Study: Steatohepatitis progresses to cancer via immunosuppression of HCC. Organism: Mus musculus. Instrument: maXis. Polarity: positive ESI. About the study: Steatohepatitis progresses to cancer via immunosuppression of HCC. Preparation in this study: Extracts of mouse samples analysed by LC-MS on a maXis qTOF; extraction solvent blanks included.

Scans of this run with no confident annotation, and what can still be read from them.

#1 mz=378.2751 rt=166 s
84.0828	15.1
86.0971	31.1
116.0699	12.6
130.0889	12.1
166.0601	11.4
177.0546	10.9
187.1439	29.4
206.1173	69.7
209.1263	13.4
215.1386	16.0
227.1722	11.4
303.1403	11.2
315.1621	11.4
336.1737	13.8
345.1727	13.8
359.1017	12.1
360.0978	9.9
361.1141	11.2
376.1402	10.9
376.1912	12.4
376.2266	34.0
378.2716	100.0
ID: Fragments with one fitting formula: 116.0699 C5H10NO2+, 86.0971 C5H12N+. Possible markers: 86.0971 (leucine or isoleucine immonium).

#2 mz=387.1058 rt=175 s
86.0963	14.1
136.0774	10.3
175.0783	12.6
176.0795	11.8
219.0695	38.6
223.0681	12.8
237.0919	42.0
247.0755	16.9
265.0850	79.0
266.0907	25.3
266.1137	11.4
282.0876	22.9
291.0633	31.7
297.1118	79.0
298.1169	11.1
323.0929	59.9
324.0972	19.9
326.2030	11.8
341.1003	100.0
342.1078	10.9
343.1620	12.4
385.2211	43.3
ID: Neutral losses: CH2O2 to 341.1003. Fragments with one fitting formula: 86.0963 C5H12N+.

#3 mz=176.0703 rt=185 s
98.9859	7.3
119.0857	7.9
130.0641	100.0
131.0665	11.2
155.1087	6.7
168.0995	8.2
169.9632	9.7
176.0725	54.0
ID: Neutral losses: CH2O2 to 130.0641. Formula candidates: C10H10NO2+ (score 0.79, explains 36%). If right, neutral C10H9NO2, [M+H]+.

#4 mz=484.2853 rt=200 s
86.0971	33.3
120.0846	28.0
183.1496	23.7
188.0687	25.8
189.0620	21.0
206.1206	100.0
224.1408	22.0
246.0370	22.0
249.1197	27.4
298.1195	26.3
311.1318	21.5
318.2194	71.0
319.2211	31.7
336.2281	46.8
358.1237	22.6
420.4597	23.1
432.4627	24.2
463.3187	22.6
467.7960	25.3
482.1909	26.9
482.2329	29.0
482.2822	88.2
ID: Fragments with one fitting formula: 86.0971 C5H12N+. Possible markers: 86.0971 (leucine or isoleucine immonium).

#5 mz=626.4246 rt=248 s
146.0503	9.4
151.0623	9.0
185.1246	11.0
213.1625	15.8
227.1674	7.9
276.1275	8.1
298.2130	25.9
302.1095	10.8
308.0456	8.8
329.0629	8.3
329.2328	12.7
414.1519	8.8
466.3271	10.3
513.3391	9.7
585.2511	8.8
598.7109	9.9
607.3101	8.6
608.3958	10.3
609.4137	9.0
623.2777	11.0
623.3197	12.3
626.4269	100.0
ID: Unknown.

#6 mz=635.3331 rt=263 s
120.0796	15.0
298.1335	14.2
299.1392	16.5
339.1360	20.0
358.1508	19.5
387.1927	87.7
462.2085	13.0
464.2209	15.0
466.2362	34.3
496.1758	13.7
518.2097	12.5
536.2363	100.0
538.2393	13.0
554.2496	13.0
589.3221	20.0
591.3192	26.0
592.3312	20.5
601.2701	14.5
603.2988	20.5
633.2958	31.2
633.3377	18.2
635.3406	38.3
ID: Neutral losses: HNCO to 592.3312.

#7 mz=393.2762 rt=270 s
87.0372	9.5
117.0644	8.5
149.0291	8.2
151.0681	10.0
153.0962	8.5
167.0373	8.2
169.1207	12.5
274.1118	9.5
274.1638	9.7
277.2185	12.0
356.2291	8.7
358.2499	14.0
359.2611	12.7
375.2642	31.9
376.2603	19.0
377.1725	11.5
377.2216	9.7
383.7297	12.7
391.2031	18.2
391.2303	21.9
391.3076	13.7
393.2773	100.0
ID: Tentative composition C22H37N2O4+. A better scan would help confirm this.

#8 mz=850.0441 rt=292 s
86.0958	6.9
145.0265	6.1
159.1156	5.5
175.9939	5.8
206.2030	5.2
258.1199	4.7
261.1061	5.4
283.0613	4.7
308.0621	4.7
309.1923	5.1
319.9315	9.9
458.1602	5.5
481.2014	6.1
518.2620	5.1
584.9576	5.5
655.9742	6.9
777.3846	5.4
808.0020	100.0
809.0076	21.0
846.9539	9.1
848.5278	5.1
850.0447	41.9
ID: Neutral losses: C3H6 to 808.0020. Fragments with one fitting formula: 86.0958 C5H12N+.

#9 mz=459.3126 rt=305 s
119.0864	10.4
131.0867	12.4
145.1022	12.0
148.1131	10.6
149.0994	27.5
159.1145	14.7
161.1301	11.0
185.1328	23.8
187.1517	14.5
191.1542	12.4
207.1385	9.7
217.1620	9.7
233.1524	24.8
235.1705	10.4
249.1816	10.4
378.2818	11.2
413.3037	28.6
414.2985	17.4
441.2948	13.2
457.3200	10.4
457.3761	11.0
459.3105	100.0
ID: Tentative composition C28H43O5+.

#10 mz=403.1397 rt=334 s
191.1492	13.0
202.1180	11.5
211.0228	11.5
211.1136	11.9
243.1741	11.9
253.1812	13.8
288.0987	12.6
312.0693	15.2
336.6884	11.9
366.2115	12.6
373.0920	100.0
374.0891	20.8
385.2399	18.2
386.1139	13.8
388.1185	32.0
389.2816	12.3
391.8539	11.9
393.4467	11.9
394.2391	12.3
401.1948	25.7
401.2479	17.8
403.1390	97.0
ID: Neutral losses: NH3 to 386.1139.

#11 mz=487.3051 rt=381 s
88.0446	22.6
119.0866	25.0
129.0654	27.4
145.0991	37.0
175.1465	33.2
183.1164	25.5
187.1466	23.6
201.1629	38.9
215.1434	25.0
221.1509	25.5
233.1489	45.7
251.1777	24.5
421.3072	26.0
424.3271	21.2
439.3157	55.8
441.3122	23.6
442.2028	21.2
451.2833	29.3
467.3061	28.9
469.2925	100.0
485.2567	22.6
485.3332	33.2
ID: Neutral losses: H2O to 469.2925, 2 H2O to 451.2833. Formula candidates: C24H43N2O8+ (score 0.09, explains 76%).

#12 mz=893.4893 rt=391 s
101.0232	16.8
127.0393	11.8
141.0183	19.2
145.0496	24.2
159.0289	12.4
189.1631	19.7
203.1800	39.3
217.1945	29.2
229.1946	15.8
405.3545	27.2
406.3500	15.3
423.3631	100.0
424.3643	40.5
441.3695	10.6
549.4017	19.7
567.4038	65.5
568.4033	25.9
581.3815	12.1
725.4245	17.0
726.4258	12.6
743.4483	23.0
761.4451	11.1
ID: C47H73O16+; most likely C47H72O16 as [M+H]+. No structure assigned. (p = 0.84).
Chance of each structure for C47H72O16 [M+H]+: Soyasaponin gamma-A, CC1=C(O)C(=O)CC(OC2CC(C)(C)CC3C4=CCC5C6(C)CCC(OC7OC(C(=O)O)C(O)C(O)C7OC7OCC(O)C(O)C7O)C(C)(CO)C6CCC5(C)C4(C)CCC23C)O1: 45%; none of these: 55%
Peaks: 761.4451 C42H65O12+; 581.3815 C36H53O6+; 567.4038 C36H55O5+; 549.4017 C29H57O9+; 441.3695 C30H49O2+; 423.3631 C30H47O+; 229.1946 C17H25+; 217.1945 C16H25+; 203.1800 C15H23+; 189.1631 C14H21+; 159.0289 C6H7O5+; 145.0496 C6H9O4+; 141.0183 C6H5O4+; 127.0393 C6H7O3+; 101.0232 C4H5O3+

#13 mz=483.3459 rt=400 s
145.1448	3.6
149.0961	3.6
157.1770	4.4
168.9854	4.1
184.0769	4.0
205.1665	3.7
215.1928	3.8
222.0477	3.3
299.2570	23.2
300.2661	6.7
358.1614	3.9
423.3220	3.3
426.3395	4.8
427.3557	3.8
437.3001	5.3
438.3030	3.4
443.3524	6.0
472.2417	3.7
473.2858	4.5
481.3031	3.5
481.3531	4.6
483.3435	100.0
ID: Tentative composition C29H48NaO4+. Another ion of the same compound would help confirm this.

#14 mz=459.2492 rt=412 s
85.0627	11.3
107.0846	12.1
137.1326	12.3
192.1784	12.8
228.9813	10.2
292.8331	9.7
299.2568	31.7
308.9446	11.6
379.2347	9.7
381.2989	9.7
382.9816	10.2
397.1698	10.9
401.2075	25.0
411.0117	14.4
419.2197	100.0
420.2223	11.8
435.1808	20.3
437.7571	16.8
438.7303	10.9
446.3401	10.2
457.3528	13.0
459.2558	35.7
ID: Tentative composition C23H40O7P+. Another ion of the same compound would help confirm this. (p = 0.71).
Peaks: 459.2558 precursor; 419.2197 C20H36O7P+ loss of C3H4; 401.2075 C20H34O6P+ loss of C3H6O; 299.2568 C18H35O3+; 137.1326 C10H17+; 107.0846 C8H11+

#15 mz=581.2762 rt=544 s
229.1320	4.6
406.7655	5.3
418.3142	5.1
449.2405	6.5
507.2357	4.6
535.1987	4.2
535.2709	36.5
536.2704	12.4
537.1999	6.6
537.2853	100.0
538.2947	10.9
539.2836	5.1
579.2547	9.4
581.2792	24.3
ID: C34H37N4O5+; most likely C34H36N4O5 as [M+H]+. No structure assigned. Likely class: Tetrapyrroles and derivatives. (p = 0.87).
Chance of each structure for C34H36N4O5 [M+H]+: C=Cc1c2[nH]c(c1C)C=C1NC(=C3c4[nH]c(c(C)c4C(=O)C3C(=O)O)C=c3[nH]c(c(C)c3CC)=C2)C(CCC(=O)O)C1C: 44%; C=Cc1c(C)c2cc3nc(c(CC(=O)O)c4[nH]c(cc5nc(cc1[nH]2)C(C)=C5CC)c(C)c4C(=O)O)C(CCC=O)C3C: 8%; CCC1=C(C)c2cc3nc(cc4[nH]c(c5c6[nH]c(cc1n2)c(C)c6C(=O)OC5=O)C(CCC(=O)O)C4C)C(C)=C3C(C)C: 8%; none of these: 40%
Peaks: 581.2792 precursor; 537.2853 C33H37N4O3+ loss of CO2; 535.2709 C33H35N4O3+ loss of CH2O2; 507.2357 C31H31N4O3+ loss of C3H6O2; 449.2405 C27H33N2O4+; 229.1320 C14H17N2O+
